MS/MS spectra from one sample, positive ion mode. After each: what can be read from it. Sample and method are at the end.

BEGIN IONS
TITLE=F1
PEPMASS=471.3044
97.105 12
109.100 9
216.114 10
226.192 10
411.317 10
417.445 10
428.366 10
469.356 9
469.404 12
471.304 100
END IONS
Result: Tentative composition C27H44NaO5+. This ion alone may not settle the call. Elutes at 8.7 min.

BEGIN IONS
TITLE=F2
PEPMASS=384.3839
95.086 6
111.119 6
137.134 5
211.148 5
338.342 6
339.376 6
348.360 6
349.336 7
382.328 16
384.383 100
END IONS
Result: Tentative composition C24H50NO2+. A better scan would help confirm this. Elutes at 9.0 min.

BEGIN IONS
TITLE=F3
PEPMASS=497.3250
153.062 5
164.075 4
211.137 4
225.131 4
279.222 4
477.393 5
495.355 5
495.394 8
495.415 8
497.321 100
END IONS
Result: The ion is C29H46NaO5+. This ion alone may not settle the call. Elutes at 8.8 min.

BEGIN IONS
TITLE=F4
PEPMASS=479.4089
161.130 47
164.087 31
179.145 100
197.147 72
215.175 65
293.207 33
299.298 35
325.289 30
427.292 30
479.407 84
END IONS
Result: Tentative composition C30H55O4+. A better scan would help confirm this. Some main peaks are unassigned, so the spectrum may be mixed. Elutes at 9.1 min.

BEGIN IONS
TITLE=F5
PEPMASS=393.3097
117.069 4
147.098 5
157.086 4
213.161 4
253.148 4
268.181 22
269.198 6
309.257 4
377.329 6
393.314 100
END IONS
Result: Tentative composition C28H41O+. A better scan would help confirm this. Elutes at 9.0 min.

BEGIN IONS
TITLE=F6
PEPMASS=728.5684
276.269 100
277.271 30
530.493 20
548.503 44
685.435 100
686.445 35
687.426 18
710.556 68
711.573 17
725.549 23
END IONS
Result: Tentative composition C41H78NO9+. Elutes at 8.7 min.

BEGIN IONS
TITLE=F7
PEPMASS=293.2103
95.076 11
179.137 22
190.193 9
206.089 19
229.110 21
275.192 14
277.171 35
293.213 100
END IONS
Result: Tentative composition C18H29O3+. A better scan would help confirm this. Elutes at 8.6 min.

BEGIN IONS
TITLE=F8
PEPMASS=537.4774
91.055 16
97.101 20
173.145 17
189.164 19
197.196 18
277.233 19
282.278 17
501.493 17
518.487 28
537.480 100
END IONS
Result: By mass alone: 97.101 C7H13+. Elutes at 9.5 min.

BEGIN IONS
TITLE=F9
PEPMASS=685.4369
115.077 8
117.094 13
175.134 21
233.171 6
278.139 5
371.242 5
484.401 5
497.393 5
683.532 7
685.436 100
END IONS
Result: Tentative composition C42H63NaO4P+. This ion alone may not settle the call. Elutes at 8.7 min.

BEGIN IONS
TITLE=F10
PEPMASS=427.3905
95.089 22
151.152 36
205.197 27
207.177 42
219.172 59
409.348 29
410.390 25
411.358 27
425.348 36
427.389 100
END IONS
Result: Tentative composition C30H51O+. A better scan would help confirm this. Some main peaks are unassigned, so the spectrum may be mixed. Elutes at 9.2 min.

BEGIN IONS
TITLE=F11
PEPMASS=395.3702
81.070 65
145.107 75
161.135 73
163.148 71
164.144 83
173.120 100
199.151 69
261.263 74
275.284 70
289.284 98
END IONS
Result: Tentative composition C29H47+. A better scan would help confirm this. Some main peaks are unassigned, so the spectrum may be mixed. Elutes at 9.4 min.

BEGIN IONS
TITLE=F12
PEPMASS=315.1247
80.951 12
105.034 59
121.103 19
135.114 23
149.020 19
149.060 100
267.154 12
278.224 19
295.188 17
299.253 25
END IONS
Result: Likely Diethylene glycol dibenzoate, O=C(OCCOCCOC(=O)c1ccccc1)c1ccccc1 (C18H18O5, [M+H]+). (p = 0.70). Elutes at 8.8 min.
Chance of each structure for C18H18O5 [M+H]+: Diethylene glycol dibenzoate, O=C(OCCOCCOC(=O)c1ccccc1)c1ccccc1: 0.70; something else: 0.30
Peak assignments: 149.060 C9H9O2+ loss of C9H10O3; 121.103 C9H13+ loss of C9H6O5; 105.034 C7H5O+ benzoyl

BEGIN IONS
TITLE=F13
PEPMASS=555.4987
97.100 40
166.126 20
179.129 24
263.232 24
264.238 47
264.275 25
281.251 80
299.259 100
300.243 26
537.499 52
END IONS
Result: The ion is C34H67O5+. A better scan would help confirm this. Some main peaks are unassigned, so the spectrum may be mixed. Elutes at 9.5 min.

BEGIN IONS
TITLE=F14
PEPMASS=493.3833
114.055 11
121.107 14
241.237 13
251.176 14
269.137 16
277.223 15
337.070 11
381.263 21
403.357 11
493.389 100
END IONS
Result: Tentative composition C28H54NaO5+. A better scan would help confirm this. Elutes at 9.5 min.

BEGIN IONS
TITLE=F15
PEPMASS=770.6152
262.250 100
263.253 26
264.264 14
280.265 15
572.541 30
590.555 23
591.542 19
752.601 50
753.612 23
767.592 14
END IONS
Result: Probably HexCer 38:2;O3, C44H83NO9, as [M+H]+. (p = 0.74). Elutes at 9.4 min.
Peak assignments: 752.601 C44H82NO8+ loss of H2O; 590.555 C38H72NO3+ loss of C6H12O6; 572.541 C38H70NO2+ loss of C6H14O7; 280.265 C18H34NO+; 262.250 C18H32N+

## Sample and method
Source given for the study: environmental samples
Mass spectrometer: maXis
Setting: temperate forest facility
Method: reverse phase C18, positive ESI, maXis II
Material: soil swab near human cadaver
Treatment: cadaver decomposition
Data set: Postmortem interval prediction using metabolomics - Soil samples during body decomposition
